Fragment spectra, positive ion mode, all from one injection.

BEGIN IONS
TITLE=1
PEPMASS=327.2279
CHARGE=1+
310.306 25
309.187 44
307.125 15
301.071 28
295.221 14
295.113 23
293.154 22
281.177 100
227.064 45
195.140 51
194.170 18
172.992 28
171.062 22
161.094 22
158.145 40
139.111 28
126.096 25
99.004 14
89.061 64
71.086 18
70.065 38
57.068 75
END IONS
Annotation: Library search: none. No confident formula. Retention time: 949 s.

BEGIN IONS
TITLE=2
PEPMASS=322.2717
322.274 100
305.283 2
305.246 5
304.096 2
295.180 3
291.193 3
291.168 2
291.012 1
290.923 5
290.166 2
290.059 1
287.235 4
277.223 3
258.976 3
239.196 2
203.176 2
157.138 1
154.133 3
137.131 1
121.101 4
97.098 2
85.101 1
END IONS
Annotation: Ion formula probably C20H36NO2+. Retention time: 954 s.

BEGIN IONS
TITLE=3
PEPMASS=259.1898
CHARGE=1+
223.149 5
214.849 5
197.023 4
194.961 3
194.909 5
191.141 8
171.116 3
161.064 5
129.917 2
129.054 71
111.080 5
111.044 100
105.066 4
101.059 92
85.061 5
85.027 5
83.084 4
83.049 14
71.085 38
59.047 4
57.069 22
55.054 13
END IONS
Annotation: Likely Mono(2-ethylhexyl) adipate, CCCCC(CC)COC(=O)CCCCC(=O)O or a close isomer (C14H26O4, [M+H]+). Likely class: Fatty Acyls. Estimated probability 0.80. Retention time: 930 s.
Annotated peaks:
  55.054 C4H7+
  57.069 C4H9+
  71.085 C5H11+ (loss of C9H16O4)
  83.049 C5H7O+ (loss of C9H20O3)
  85.027 C4H5O2+ (loss of C10H22O2)
  101.059 C5H9O2+ (loss of C9H18O2)
  111.044 C6H7O2+ (loss of C8H20O2)
  111.080 C7H11O+ (loss of C7H16O3)
  129.054 C6H9O3+ (loss of C8H18O)
  191.141 C13H19O+ (loss of CH8O3)
Ranked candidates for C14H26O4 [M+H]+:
  Mono(2-ethylhexyl) adipate, CCCCC(CC)COC(=O)CCCCC(=O)O: 39%
  Diisobutyl adipate, CC(C)COC(=O)CCCCC(=O)OCC(C)C: 4%
  other: 57%

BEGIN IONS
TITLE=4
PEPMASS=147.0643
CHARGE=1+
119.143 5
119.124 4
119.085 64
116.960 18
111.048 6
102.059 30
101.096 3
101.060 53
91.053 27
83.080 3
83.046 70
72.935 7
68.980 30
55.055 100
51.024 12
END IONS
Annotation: C6H11O4+; most likely C6H10O4 as [M+H]+. No structure assigned. Much of the strong signal is not assigned to this ion. Retention time: 931 s.

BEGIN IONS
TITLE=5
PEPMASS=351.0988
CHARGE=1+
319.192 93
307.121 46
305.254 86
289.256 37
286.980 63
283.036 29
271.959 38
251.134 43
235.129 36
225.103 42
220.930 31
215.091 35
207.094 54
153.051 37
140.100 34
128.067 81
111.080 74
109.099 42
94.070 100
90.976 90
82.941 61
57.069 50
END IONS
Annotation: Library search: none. No confident formula. Losses from the precursor: C5H8 to 283.036. Retention time: 941 s.

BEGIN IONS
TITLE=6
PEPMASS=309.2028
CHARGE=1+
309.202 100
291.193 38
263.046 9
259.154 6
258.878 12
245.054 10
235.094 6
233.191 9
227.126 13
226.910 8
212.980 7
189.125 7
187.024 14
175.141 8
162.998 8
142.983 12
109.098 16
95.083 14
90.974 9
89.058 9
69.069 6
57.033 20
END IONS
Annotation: Ion formula probably C16H30NaO4+. Retention time: 951 s.

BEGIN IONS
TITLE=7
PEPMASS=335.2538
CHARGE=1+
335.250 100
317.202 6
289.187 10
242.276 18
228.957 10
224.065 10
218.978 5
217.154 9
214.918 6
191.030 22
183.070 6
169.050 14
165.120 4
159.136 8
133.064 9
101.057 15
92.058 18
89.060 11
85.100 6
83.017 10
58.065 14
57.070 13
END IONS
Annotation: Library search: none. No confident formula. Retention time: 932 s.

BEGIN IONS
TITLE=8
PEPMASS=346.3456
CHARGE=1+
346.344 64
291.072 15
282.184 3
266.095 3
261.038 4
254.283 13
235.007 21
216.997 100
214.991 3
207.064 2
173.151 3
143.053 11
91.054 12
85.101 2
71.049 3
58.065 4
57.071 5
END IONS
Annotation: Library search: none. No confident formula. Retention time: 948 s.

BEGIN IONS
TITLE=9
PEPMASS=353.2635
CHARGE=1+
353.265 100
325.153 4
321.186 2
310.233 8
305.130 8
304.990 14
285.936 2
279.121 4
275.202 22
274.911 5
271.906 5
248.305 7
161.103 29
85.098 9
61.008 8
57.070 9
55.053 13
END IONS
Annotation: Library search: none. No confident formula. Retention time: 936 s.

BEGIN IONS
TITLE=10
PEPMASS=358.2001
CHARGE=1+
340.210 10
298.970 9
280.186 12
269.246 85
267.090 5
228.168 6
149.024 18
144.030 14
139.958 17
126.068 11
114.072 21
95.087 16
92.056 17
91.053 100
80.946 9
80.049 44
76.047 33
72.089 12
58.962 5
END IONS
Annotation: Ion formula probably C21H28NO4+. Retention time: 940 s.

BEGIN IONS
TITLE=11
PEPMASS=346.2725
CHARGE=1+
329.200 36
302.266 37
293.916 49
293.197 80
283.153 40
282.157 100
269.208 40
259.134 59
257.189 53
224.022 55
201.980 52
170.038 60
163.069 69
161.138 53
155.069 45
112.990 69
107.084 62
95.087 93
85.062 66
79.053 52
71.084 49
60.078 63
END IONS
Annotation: Ion formula probably C22H36NO2+. Much of the strong signal is not assigned to this ion. Retention time: 932 s.

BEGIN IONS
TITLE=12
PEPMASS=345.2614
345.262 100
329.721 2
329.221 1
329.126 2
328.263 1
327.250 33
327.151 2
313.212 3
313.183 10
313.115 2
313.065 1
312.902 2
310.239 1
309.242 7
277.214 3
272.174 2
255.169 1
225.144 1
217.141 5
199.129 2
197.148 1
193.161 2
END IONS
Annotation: Ion formula probably C19H37O5+. Estimated probability 0.74. Retention time: 937 s.
Annotated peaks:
  217.141 C11H21O4+ (loss of C8H16O)
  277.214 C18H29O2+ (loss of CH8O3)
  309.242 C19H33O3+ (loss of 2 H2O)
  327.250 C19H35O4+ (loss of H2O)
  345.262 precursor

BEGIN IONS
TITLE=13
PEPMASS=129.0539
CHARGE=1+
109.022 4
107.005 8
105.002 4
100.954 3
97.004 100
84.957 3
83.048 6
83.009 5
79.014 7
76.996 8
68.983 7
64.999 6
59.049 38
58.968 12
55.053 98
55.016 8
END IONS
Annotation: Ion formula C6H9O3+; adduct and structure open. May be an in-source fragment. Estimated probability 1.00. Retention time: 933 s.
Annotated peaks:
  55.053 C4H7+ (loss of C2H2O3)
  59.049 C3H7O+ (loss of C3H2O2)
  83.048 C5H7O+ (loss of CH2O2)

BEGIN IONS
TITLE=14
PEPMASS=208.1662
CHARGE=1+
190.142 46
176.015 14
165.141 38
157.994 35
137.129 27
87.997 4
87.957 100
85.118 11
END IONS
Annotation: Ion formula C11H23NNaO+; adduct and structure open. Another ion of the same compound would help confirm this. Much of the strong signal is not assigned to this ion. Retention time: 932 s.

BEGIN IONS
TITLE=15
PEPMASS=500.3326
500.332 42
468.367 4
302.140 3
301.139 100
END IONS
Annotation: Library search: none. Candidate ion formulas, none certain: C23H51NO8P+, score 0.09. Retention time: 953 s.

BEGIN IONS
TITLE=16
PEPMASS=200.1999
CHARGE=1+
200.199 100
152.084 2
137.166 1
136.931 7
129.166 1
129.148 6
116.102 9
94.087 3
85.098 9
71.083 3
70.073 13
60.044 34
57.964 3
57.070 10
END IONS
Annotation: C12H26NO+; most likely C12H25NO as [M+H]+. No structure assigned. Retention time: 940 s.

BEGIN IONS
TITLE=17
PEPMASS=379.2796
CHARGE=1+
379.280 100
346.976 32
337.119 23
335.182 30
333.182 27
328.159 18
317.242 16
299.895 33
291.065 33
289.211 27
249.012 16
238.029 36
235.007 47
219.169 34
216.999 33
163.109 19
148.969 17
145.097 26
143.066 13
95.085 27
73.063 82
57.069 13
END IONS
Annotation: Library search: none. No confident formula. Retention time: 938 s.

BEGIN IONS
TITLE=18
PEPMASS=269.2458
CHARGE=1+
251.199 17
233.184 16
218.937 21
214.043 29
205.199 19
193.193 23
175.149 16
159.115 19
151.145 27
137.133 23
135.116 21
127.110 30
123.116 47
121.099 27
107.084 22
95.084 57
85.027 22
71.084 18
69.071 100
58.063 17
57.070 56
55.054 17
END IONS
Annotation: C17H33O2+; most likely C17H32O2 as [M+H]+. No structure assigned. Estimated probability 0.79. Retention time: 944 s.
Annotated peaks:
  55.054 C4H7+
  57.070 C4H9+
  69.071 C5H9+
  71.084 C5H11+ (loss of C12H22O2)
  85.027 C4H5O2+ (loss of C13H28)
  107.084 C8H11+ (loss of C9H22O2)
  123.116 C9H15+ (loss of C8H18O2)
  127.110 C8H15O+ (loss of C9H18O)
  135.116 C10H15+ (loss of C7H18O2)
  193.193 C14H25+ (loss of C3H8O2)

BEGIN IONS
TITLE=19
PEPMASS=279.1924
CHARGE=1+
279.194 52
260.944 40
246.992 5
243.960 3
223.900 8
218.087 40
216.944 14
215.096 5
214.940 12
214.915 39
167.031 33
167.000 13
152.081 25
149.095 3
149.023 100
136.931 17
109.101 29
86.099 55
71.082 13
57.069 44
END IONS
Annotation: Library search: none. No confident formula. Retention time: 933 s.

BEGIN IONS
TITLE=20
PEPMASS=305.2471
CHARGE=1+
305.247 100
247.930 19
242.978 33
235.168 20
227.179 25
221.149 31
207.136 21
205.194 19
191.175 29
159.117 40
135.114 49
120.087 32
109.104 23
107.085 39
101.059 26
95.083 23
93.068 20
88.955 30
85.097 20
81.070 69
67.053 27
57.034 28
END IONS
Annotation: Ion formula C20H33O2+; adduct and structure open. Retention time: 952 s.

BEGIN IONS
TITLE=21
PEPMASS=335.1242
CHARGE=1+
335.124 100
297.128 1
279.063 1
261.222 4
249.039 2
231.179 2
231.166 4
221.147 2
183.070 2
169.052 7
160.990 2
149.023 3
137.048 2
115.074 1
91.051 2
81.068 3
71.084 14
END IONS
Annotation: [M+Na]+ of C19H20O4; a weak lead is Benzyl butyl phthalate, CCCCOC(=O)c1ccccc1C(=O)OCc1ccccc1 or something close to it. Retention time: 938 s.

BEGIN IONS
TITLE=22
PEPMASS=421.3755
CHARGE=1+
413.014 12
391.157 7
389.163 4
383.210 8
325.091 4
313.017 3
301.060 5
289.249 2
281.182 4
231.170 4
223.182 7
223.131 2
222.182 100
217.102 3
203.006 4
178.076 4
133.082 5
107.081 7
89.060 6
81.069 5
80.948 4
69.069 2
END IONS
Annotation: [2M+Na]+ of C12H25NO; a weak lead is Dodecanamide, CCCCCCCCCCCC(N)=O or something close to it. Another ion of the same compound would help confirm this. Estimated probability 0.64. Retention time: 954 s.
Annotated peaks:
  81.069 C6H9+
  107.081 C3H11N2O2+
  222.182 C12H25NNaO+ (loss of C12H25NO)

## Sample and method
Source: Mus musculus
Mass spectrometer: 6545 Q-TOF LC/MS
Run details: health: ARDS model; material: bronchoalveolar lavage fluid; latitude and longitude as deposited: 40.00 N, 83.02 W; treatment: sham (no EV treatment); extract: chloroform-methanol-water (1:3:1)
Dataset: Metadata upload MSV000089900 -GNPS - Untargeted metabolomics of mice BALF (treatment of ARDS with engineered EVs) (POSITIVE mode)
